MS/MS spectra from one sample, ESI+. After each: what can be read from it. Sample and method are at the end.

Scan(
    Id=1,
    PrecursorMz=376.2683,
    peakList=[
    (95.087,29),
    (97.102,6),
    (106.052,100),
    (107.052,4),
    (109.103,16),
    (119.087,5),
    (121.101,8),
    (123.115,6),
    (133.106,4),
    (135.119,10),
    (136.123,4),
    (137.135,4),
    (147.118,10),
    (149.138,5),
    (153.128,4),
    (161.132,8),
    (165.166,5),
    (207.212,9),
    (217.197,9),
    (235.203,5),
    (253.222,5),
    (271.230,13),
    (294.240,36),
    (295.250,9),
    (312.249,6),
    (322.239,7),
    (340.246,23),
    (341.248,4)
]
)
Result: Likely formula C19H37NO6 ([M+H]+, ion C19H38NO6+). Observed at 4.3 min.

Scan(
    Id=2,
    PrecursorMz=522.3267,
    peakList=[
    (106.051,100,"C3H8NO3+"),
    (107.055,3),
    (107.084,2),
    (123.119,4),
    (125.096,3),
    (135.116,7,"C10H15+"),
    (149.131,3),
    (219.211,5,"C16H27+"),
    (237.220,12,"C16H29O+"),
    (238.225,2),
    (324.256,11,"C19H34NO3+"),
    (342.260,44),
    (343.262,11)
]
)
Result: Likely formula C25H47NO10 ([M+H]+, ion C25H48NO10+). Likely class: Fatty Acyls. Observed at 4.4 min.

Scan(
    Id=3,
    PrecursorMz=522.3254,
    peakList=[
    (95.054,7),
    (106.051,100,"C3H8NO3+"),
    (107.059,7),
    (111.088,7),
    (121.104,9),
    (132.105,5),
    (135.115,8),
    (163.153,14),
    (192.154,6),
    (229.151,8),
    (237.220,17,"C16H29O+"),
    (296.256,11),
    (313.229,6),
    (315.166,6,"C12H27O9+"),
    (323.198,8),
    (324.252,18,"C19H34NO3+"),
    (331.271,6),
    (342.266,74,"C19H36NO4+"),
    (343.265,15,"C23H35O2+"),
    (344.208,6,"C17H30NO6+"),
    (346.200,6),
    (347.234,6),
    (368.229,7,"C16H34NO8+"),
    (371.259,6,"C24H35O3+"),
    (387.240,6,"C20H35O7+"),
    (400.982,6),
    (401.280,5),
    (450.130,6)
]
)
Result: Ion formula probably C25H48NO10+. Observed at 4.4 min.

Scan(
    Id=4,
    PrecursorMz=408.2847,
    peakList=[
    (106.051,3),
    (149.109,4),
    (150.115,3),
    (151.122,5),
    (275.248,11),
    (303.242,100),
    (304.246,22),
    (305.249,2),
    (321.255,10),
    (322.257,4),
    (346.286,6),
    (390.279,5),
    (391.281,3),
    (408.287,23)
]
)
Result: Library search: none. Ranked ion formulas (unconfirmed): C22H38N3O4+ (76% of fragment height). If right, neutral C22H37N3O4, [M+H]+. Assuming C22H38N3O4+: fragments: 390.279 C22H36N3O3+, 346.286 C21H36N3O+, 321.255 C19H33N2O2+, 303.242 C19H31N2O+, 275.248 C18H31N2+, 151.122 C9H15N2+. Observed at 4.7 min.

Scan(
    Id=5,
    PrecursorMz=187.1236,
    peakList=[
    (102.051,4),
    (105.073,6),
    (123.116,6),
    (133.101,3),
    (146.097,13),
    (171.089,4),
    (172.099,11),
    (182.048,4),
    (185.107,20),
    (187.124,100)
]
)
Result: Ion formula probably C12H15N2+. Observed at 4.8 min.

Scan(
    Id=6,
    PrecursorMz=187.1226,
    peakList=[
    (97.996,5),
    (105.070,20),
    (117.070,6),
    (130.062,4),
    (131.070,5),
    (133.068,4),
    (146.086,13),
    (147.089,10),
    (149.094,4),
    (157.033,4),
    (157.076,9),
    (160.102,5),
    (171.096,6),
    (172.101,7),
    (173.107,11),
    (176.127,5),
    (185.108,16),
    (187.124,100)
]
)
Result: Likely formula C12H14N2 ([M+H]+, ion C12H15N2+). Observed at 4.8 min.

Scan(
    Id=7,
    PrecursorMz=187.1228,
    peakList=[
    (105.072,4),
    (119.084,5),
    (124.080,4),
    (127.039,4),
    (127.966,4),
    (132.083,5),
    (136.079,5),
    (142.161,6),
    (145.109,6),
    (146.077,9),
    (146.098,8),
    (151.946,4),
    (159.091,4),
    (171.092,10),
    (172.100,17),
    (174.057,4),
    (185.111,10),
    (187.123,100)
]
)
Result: Ion formula probably C12H15N2+. Observed at 4.8 min.

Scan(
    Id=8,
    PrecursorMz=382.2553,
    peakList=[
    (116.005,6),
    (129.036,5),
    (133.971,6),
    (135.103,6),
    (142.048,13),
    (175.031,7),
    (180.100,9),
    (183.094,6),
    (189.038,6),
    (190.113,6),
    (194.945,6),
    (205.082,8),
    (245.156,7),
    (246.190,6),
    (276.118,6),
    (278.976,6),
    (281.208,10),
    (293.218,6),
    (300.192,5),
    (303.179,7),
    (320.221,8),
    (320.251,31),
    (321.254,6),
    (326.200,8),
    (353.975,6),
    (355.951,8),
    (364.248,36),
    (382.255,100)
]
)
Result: Ion formula probably C19H37NNaO5+. This scan alone may not settle the call. Observed at 4.9 min.

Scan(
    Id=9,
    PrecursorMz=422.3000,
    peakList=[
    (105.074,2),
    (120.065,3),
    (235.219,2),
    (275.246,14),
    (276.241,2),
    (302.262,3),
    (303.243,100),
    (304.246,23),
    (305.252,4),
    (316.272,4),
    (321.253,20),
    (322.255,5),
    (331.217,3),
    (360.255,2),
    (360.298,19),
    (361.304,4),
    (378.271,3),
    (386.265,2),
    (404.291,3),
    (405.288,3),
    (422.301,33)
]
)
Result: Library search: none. Ranked ion formulas (unconfirmed): C23H40N3O4+ (77% of fragment height). If right, neutral C23H39N3O4, [M+H]+. Assuming C23H40N3O4+: assigned ions: 321.253 C19H33N2O2+, 303.243 C19H31N2O+. Observed at 4.9 min.

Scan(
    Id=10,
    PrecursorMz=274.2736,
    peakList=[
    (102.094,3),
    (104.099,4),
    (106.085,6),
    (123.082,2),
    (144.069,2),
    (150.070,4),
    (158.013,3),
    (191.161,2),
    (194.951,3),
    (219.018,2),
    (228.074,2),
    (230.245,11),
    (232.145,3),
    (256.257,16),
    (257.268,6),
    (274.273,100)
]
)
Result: Composition C16H36NO2+; not identified further. This scan alone may not settle the call. Observed at 4.9 min.

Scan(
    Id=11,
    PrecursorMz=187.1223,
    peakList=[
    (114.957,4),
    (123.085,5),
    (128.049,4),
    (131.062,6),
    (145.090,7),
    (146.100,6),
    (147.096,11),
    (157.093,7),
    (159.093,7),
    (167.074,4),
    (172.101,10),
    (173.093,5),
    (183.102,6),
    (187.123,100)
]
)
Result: Ion formula probably C12H15N2+. This scan alone may not settle the call. Observed at 5.0 min.

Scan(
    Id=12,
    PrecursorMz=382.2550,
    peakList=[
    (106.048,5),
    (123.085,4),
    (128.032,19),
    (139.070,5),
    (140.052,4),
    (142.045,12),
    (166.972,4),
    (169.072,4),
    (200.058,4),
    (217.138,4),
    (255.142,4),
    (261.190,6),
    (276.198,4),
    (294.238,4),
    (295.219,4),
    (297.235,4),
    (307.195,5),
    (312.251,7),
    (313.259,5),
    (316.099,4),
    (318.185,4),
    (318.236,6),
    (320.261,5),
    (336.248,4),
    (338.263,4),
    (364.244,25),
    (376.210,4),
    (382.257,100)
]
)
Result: Ion formula probably C19H37NNaO5+. This scan alone may not settle the call. Observed at 5.0 min.

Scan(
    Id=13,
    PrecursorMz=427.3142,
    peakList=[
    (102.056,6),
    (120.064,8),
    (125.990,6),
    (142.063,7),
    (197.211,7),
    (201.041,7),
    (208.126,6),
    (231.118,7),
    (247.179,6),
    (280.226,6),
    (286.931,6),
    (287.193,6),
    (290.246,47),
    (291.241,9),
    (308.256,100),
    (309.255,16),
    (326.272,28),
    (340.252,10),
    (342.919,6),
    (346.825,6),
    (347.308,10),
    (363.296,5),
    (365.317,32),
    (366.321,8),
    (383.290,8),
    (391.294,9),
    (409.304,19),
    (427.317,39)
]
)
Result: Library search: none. No formula scored well. Losses from the precursor: H2O to 409.304. Fragments with one fitting formula: 102.056 C4H8NO2+. Observed at 5.1 min.

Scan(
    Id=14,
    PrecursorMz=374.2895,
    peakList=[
    (102.055,45,"C4H8NO2+"),
    (107.080,6),
    (109.100,7),
    (120.067,100,"C4H10NO3+"),
    (121.066,9,"C8H9O+"),
    (121.100,5,"C9H13+"),
    (123.115,4),
    (124.096,4),
    (153.130,5),
    (154.071,4,"C4H12NO5+"),
    (219.214,11),
    (237.221,9,"C16H29O+"),
    (243.942,4),
    (247.928,5),
    (270.980,5),
    (292.264,8,"C19H34NO+ loss of CH6O4"),
    (294.239,5),
    (295.034,4),
    (305.974,5),
    (309.057,5),
    (320.268,5),
    (323.120,4),
    (331.104,4),
    (333.167,4),
    (338.266,17),
    (339.275,5),
    (353.959,5),
    (356.290,5)
]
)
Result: Likely formula C20H39NO5 ([M+H]+, ion C20H40NO5+). This scan alone may not settle the call. Observed at 5.1 min.

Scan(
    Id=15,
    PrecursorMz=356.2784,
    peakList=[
    (95.089,7),
    (102.056,62,"C4H8NO2+"),
    (102.093,6,"C5H12NO+"),
    (103.059,10),
    (104.056,6),
    (106.051,44,"C3H8NO3+"),
    (109.107,12),
    (111.084,8),
    (120.066,100,"C4H10NO3+"),
    (121.102,8,"C9H13+"),
    (123.119,9),
    (127.150,7,"C9H19+"),
    (135.057,6),
    (135.120,7),
    (137.102,9),
    (137.135,12),
    (153.131,6),
    (161.137,7),
    (180.146,7),
    (189.064,6),
    (207.206,12),
    (215.141,7),
    (217.194,8),
    (265.135,10),
    (271.224,10),
    (292.259,11),
    (338.270,20,"C20H36NO3+ loss of H2O"),
    (340.243,9)
]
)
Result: Likely formula C20H37NO4 ([M+H]+, ion C20H38NO4+). Likely class: Carboxylic acids and derivatives. Observed at 5.1 min.

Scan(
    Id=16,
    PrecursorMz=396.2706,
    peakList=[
    (121.105,3),
    (142.048,58,"C4H9NNaO3+"),
    (165.058,3),
    (181.175,3),
    (237.087,3),
    (266.117,3),
    (283.168,3),
    (293.229,5),
    (295.225,12),
    (302.179,3),
    (304.244,4),
    (305.240,3),
    (322.211,4),
    (323.223,3),
    (325.201,3,"C16H30NaO5+ loss of C4H9N"),
    (334.209,3),
    (334.271,26,"C19H37NNaO2+ loss of CH2O3"),
    (335.276,8),
    (336.254,3),
    (340.215,6),
    (352.174,4),
    (370.210,4),
    (371.230,3),
    (376.307,3),
    (378.257,28),
    (379.258,4),
    (386.220,4),
    (396.270,100,"C20H39NNaO5+ precursor")
]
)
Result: Likely formula C20H39NO5 ([M+Na]+, ion C20H39NNaO5+). Likely class: Carboxylic acids and derivatives. Observed at 5.1 min.

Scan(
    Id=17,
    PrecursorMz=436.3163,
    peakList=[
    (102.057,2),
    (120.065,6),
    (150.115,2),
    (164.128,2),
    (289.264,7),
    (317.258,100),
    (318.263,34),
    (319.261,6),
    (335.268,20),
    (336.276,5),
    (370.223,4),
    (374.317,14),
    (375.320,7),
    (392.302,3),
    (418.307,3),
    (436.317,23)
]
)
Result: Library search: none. Ranked ion formulas (unconfirmed): C24H42N3O4+ (81% of fragment height). If right, neutral C24H41N3O4, [M+H]+. Assuming C24H42N3O4+: fragments: 374.317 C23H40N3O+, 335.268 C20H35N2O2+, 317.258 C20H33N2O+, 289.264 C19H33N2+, 120.065 C4H10NO3+. Observed at 5.2 min.

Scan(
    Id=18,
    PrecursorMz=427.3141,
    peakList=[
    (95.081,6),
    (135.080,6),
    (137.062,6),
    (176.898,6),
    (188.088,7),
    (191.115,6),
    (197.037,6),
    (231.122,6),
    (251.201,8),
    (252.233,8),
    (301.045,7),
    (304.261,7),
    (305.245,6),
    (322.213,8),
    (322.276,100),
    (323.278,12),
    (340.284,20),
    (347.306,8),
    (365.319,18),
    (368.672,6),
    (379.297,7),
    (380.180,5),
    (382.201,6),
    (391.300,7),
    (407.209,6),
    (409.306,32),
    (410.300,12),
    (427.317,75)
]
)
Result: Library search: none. Ranked ion formulas (unconfirmed): C23H43N2O5+ (75% of fragment height). Losses from the precursor: H2O to 409.306. Observed at 5.2 min.

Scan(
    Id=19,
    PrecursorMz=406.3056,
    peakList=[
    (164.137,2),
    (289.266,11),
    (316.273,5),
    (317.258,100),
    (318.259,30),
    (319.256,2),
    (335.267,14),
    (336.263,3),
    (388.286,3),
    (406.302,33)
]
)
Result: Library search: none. Ranked ion formulas (unconfirmed): C21H45NO4P+ (63% of fragment height). Observed at 5.4 min.

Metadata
Organism or sample type: Bacillus subtilis
MS platform: maXis
Strain: EA-CB0015
Genotype: morphotype S
Study: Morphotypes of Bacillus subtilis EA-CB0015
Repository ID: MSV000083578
